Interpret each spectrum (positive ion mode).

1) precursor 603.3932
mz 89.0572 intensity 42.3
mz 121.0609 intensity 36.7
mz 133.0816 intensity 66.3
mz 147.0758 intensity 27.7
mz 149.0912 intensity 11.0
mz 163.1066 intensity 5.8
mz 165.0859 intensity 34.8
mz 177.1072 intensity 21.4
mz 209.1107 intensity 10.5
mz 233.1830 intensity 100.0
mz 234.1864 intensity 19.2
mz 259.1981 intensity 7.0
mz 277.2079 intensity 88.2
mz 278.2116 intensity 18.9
By mass alone: 163.1066 C6H15N2O3+, 149.0912 C5H13N2O3+, 147.0758 C5H11N2O3+. Formula: undetermined. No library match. Observed at 397 s.

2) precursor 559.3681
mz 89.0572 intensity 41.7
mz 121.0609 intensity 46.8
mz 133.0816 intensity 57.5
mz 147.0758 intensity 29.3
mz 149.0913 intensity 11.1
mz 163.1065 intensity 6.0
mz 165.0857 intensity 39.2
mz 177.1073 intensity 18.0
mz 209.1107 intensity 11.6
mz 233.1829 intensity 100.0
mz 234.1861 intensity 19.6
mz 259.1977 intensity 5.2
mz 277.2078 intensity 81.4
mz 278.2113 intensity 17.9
By mass alone: 163.1065 C6H15N2O3+, 149.0913 C5H13N2O3+, 147.0758 C5H11N2O3+. Formula: undetermined. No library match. Observed at 397 s.

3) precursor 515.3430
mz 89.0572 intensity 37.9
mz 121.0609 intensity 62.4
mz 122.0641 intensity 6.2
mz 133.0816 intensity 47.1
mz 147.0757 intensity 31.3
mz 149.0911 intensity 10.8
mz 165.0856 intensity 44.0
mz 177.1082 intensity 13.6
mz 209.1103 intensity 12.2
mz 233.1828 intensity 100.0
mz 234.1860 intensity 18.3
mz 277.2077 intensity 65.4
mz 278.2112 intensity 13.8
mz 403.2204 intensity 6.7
By mass alone: 149.0911 C5H13N2O3+, 147.0757 C5H11N2O3+. Formula: undetermined. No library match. Observed at 397 s.

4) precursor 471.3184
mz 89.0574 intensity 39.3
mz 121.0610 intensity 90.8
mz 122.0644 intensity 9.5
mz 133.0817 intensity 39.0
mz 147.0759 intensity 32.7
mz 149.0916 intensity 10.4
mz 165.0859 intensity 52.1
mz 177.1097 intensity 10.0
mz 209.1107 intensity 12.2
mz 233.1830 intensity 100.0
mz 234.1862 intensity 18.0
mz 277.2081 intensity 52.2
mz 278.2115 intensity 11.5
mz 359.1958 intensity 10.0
Best ion formula, uncertain: C21H48N2O7P+. This ion alone may not settle the call. Observed at 398 s.

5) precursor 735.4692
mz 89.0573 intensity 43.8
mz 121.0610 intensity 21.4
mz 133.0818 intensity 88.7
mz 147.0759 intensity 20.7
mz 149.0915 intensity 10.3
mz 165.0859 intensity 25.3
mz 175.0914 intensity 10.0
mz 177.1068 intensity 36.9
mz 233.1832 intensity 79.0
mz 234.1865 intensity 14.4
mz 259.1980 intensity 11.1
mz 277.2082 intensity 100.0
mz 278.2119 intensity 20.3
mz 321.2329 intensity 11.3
By mass alone: 149.0915 C5H13N2O3+, 147.0759 C5H11N2O3+. Formula: undetermined. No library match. Observed at 398 s.

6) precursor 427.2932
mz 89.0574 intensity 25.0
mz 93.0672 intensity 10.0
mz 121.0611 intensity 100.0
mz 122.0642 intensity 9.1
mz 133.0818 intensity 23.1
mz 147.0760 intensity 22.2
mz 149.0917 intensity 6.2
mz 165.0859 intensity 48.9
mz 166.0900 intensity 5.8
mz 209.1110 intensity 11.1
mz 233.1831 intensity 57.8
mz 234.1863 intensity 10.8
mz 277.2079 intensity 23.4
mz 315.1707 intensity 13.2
By mass alone: 149.0917 C5H13N2O3+, 147.0760 C5H11N2O3+. Formula: undetermined. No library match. Observed at 399 s.

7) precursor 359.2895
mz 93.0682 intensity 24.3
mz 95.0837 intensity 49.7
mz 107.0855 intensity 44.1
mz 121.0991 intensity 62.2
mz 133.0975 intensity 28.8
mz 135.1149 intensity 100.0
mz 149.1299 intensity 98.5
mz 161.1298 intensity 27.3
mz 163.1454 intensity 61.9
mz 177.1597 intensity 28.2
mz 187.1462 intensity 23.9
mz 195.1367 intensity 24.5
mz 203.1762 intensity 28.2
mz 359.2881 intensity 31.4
By mass alone: 107.0855 C8H11+. Formula: undetermined. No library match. Observed at 410 s.

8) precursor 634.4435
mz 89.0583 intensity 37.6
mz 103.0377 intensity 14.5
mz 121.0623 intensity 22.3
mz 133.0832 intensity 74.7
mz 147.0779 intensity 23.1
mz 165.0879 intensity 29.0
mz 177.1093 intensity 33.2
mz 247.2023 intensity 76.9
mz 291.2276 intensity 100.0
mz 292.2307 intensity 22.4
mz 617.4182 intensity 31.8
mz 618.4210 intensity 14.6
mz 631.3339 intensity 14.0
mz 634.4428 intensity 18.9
By mass alone: 103.0377 C4H7O3+. Formula: undetermined. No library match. Observed at 420 s.

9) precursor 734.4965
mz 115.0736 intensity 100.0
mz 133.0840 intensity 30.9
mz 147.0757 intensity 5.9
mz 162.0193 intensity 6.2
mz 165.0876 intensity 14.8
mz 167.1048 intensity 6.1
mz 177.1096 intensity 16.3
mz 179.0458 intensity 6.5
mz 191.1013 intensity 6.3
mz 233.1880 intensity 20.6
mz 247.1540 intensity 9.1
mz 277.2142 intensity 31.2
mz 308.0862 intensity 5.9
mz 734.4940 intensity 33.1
By mass alone: 147.0757 C5H11N2O3+. Formula: undetermined. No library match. Observed at 456 s.

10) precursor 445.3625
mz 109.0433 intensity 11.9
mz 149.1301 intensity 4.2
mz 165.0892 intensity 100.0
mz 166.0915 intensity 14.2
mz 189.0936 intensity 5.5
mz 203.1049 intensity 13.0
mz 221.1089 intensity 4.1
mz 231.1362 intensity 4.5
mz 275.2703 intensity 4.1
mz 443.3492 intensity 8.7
Best ion formula, uncertain: C24H49N2O5+. This ion alone may not settle the call. Much of the strong signal is not assigned to this ion. Observed at 457 s.

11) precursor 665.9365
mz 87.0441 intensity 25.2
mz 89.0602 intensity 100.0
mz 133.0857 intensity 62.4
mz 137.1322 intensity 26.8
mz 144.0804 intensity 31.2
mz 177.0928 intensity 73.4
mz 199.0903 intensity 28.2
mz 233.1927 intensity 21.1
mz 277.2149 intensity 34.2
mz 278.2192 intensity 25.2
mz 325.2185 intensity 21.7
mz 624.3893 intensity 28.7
By mass alone: 144.0804 C10H10N+, 137.1322 C10H17+, 133.0857 C6H13O3+, 89.0602 C4H9O2+, 87.0441 C4H7O2+. Formula: undetermined. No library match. Observed at 483 s.

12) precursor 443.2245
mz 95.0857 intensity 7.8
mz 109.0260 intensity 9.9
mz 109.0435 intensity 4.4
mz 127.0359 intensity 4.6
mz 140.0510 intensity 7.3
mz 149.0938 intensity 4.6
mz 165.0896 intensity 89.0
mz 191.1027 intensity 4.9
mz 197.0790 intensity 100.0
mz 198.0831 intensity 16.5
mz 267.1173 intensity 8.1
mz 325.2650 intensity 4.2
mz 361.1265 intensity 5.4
Best ion formula, uncertain: C27H28FN4O+. Observed at 531 s.

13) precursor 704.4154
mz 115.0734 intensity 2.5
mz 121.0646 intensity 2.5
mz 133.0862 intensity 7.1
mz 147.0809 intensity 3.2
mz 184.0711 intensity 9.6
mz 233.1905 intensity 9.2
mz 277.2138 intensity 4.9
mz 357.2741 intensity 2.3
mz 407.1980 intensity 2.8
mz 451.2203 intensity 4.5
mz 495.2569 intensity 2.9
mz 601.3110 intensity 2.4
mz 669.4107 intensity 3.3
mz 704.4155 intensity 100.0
By mass alone: 133.0862 C6H13O3+, 121.0646 C8H9O+. Formula: undetermined. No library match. Observed at 533 s.

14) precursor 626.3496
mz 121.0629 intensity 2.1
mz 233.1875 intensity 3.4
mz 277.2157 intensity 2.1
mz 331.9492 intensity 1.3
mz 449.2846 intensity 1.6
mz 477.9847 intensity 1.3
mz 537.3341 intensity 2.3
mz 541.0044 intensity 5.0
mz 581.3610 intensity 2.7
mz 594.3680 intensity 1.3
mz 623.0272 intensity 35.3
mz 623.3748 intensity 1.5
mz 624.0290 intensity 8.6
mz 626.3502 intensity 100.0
Best ion formula, uncertain: C32H52NO11+. This scan alone may not settle the call. Observed at 540 s.

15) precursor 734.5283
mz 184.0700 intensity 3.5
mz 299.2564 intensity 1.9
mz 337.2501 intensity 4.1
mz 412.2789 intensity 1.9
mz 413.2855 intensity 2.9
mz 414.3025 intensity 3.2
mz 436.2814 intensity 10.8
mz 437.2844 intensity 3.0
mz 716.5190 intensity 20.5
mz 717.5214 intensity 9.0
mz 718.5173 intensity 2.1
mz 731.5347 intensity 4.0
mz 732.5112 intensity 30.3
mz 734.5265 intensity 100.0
Best ion formula, uncertain: C44H73NNaO6+. Observed at 578 s.

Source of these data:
Sample origin: Homo sapiens
MS platform: maXis
Preparation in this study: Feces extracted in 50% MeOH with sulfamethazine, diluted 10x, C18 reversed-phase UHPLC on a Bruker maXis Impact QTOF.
Sample: extract: 50% methanol; method: C18 RP-UHPLC, Bruker maXis Impact; treatment: with buffer; clinical group: HIV infection with opioid and methamphetamine addiction; material: feces
Data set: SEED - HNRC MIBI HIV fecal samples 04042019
Keywords: CMI, SEED, HIV, fecal, Human
